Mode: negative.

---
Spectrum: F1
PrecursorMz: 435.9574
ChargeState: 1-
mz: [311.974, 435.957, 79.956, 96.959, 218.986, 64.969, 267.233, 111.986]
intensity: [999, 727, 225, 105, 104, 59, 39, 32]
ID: Likely inorganic or metal-containing ion. Retention 6.4 min. CE 40.

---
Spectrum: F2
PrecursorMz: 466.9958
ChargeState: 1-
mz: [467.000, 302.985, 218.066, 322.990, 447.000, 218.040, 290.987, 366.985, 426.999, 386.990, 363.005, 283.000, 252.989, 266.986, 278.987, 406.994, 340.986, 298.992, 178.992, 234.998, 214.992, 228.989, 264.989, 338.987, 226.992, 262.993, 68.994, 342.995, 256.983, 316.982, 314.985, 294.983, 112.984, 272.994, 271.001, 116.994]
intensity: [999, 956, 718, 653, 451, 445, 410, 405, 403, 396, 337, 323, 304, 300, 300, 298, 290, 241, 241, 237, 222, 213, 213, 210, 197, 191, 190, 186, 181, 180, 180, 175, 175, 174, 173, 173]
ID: Ranked ion formulas (unconfirmed): C16H11N4O9S2- (score 0.33, explains 95%). The spectrum may be mixed. Retention 6.4 min. CE 40.

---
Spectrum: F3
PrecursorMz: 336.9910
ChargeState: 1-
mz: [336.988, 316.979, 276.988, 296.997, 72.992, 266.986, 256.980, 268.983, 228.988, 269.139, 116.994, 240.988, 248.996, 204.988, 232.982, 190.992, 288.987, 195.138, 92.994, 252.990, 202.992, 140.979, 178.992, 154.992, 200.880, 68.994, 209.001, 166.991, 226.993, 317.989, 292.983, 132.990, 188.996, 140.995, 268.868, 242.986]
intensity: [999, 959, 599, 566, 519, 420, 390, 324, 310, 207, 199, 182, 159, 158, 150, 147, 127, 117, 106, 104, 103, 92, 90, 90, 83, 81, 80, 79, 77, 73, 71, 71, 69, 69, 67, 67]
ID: Unassigned. The spectrum may be mixed. Retention 6.4 min. CE 40.

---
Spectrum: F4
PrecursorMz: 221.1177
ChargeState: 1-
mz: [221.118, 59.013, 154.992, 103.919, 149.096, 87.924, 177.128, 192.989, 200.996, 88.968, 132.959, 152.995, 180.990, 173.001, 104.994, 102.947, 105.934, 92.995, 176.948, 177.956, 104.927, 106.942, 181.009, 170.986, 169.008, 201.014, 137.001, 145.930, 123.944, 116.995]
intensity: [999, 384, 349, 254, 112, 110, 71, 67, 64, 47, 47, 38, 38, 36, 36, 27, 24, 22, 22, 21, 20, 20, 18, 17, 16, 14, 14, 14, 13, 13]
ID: Ion formula probably C13H17O3-. Retention 6.4 min. CE 40.

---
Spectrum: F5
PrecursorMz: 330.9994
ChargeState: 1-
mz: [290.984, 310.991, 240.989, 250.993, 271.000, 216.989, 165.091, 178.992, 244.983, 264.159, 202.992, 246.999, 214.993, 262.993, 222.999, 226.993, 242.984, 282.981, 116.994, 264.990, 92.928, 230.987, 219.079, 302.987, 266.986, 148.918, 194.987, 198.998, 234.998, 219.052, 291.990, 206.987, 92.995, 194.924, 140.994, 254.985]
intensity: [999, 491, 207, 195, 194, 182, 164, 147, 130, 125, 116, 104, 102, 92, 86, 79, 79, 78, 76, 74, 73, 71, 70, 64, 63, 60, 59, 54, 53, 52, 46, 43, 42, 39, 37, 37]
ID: Likely metal adduct ion. The spectrum may be mixed. Retention 6.3 min. CE 40.

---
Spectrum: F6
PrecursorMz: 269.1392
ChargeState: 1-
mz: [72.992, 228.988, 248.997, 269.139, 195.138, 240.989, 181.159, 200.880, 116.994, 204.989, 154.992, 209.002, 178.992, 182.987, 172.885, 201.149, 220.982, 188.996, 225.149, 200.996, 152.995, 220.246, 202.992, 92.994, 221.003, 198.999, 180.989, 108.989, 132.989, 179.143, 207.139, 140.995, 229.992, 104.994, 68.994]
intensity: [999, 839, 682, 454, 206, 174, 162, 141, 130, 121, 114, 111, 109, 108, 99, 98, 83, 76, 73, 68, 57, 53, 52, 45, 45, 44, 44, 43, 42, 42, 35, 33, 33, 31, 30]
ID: The ion is C14H21O5-. The spectrum may be mixed. Retention 6.4 min. CE 40.

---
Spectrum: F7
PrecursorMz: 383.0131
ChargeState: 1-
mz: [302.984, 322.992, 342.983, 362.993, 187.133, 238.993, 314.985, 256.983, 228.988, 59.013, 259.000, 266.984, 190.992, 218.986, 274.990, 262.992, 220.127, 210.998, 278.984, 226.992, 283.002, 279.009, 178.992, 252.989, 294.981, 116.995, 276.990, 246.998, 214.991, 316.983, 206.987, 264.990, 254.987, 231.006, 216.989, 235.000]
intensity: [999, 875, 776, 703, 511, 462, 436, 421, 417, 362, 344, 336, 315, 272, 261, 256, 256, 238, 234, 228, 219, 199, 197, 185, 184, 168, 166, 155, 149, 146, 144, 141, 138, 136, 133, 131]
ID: Ranked ion formulas (unconfirmed): C20H12ClO4S- (score 0.15, explains 84%). Mass differences fit C2H4O2 to 322.992. The spectrum may be mixed. Retention 6.3 min. CE 40.

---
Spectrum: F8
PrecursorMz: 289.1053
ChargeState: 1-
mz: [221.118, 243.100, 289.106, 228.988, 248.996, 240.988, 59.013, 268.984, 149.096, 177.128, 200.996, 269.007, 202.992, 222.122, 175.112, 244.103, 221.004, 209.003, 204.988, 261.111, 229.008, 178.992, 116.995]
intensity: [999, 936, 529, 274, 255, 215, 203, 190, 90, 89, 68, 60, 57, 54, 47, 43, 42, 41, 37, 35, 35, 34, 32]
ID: Ion formula probably C14H18NaO5-. This ion alone may not settle the call. Retention 6.4 min. CE 40.
Peak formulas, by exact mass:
- m/z 59.013 C2H3O2-
- m/z 149.096 C10H13O-
- m/z 175.112 C12H15O-
- m/z 177.128 C12H17O-
- m/z 221.118 C13H17O3- (CHNaO2 lost)
- m/z 243.100 C13H16NaO3- (CH2O2 lost)
- m/z 289.106 precursor

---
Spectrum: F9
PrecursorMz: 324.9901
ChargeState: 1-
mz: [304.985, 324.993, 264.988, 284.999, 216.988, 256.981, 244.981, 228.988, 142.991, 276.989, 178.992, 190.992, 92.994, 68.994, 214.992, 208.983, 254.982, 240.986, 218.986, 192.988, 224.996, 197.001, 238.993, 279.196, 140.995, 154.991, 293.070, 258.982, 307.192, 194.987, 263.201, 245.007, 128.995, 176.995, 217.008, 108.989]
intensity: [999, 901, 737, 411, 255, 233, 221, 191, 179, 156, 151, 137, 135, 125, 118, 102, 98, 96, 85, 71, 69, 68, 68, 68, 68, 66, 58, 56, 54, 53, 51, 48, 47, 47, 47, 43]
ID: Likely metal adduct ion. The spectrum may be mixed. Retention 6.4 min. CE 40.

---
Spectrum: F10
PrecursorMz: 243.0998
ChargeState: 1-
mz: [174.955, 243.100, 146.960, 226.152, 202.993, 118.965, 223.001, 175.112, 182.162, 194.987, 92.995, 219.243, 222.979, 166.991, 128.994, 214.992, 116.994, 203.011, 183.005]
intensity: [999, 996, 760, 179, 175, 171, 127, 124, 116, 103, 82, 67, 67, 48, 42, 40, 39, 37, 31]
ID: Ion formula probably C13H16NaO3-. This ion alone may not settle the call. Some main peaks are unassigned, so the spectrum may be mixed. The spectrum may be mixed. Retention 6.4 min. CE 40.

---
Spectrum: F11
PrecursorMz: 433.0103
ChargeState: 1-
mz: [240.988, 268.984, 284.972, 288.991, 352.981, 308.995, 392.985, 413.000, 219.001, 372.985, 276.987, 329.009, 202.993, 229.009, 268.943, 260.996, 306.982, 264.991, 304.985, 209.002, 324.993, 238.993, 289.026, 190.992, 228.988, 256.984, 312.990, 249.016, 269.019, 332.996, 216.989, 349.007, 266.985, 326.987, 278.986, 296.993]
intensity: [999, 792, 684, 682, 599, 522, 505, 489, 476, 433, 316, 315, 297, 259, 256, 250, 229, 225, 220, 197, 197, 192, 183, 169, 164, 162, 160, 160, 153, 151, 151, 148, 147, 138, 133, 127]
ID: Likely metal adduct ion. Retention 6.4 min. CE 40.

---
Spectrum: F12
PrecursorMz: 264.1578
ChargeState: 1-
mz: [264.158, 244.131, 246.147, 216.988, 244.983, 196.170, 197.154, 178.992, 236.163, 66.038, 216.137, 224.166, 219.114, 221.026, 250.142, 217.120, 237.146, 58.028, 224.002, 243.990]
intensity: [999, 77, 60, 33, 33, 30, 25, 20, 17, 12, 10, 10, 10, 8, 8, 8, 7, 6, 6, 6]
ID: Ion formula probably C15H22NO3-. This ion alone may not settle the call. Retention 6.4 min. CE 40.

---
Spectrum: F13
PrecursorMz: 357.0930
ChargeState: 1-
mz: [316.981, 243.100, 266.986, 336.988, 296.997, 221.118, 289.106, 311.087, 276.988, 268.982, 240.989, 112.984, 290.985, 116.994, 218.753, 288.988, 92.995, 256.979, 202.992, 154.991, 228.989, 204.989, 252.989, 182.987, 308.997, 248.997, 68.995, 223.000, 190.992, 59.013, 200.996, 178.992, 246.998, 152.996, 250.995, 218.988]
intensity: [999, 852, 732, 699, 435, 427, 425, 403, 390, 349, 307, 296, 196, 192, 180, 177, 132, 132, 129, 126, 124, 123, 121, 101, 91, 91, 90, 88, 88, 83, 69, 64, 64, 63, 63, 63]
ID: Mass differences fit CH2O2 to 311.087. The spectrum may be mixed. Retention 6.4 min. CE 40.

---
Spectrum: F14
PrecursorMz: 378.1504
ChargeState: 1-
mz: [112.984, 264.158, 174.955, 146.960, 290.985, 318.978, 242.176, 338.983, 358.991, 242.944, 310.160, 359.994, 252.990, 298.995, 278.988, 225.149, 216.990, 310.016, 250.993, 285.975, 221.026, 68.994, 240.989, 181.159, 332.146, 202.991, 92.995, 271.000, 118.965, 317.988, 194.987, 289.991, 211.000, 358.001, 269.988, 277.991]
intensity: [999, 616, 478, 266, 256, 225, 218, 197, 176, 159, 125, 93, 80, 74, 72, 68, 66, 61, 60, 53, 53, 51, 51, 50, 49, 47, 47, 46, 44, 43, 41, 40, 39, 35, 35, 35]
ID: Ion formula probably C17H25NNaO7-. This ion alone may not settle the call. Retention 6.4 min. CE 40.
Peak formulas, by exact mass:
- m/z 68.994 CH2NaO2-
- m/z 92.995 C3H2NaO2-
- m/z 112.984 C2H2NaO4-
- m/z 181.159 C12H21O-
- m/z 225.149 C13H21O3-
- m/z 242.176 C13H24NO3-
- m/z 332.146 C16H23NNaO5- (CH2O2 lost)

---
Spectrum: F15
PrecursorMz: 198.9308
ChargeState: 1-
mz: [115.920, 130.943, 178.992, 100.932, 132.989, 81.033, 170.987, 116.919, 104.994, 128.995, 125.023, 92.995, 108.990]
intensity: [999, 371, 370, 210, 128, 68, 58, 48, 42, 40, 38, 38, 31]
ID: Likely inorganic or metal-containing ion. The spectrum may be mixed. Retention 6.4 min. CE 40.

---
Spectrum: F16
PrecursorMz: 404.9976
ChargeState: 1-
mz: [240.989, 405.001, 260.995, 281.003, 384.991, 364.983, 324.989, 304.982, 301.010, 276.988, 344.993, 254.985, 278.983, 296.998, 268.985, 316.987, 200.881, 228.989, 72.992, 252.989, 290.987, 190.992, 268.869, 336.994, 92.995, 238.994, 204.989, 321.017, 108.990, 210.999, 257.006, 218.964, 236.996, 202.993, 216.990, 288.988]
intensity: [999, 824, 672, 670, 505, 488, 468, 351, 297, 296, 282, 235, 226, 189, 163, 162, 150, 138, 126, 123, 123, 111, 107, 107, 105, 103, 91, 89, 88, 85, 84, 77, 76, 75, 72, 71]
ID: Mass differences fit HF to 384.991. The spectrum may be mixed. Retention 6.4 min. CE 40.

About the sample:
Organism or sample type: Edwardsiella tarda
Mass spectrometer: Agilent 6470A
Strain: ATCC 15947
Time: 5 h
Treatment: exogenous L-arginine
Material: Bacterial cells
Medium: M9 minimal medium
Run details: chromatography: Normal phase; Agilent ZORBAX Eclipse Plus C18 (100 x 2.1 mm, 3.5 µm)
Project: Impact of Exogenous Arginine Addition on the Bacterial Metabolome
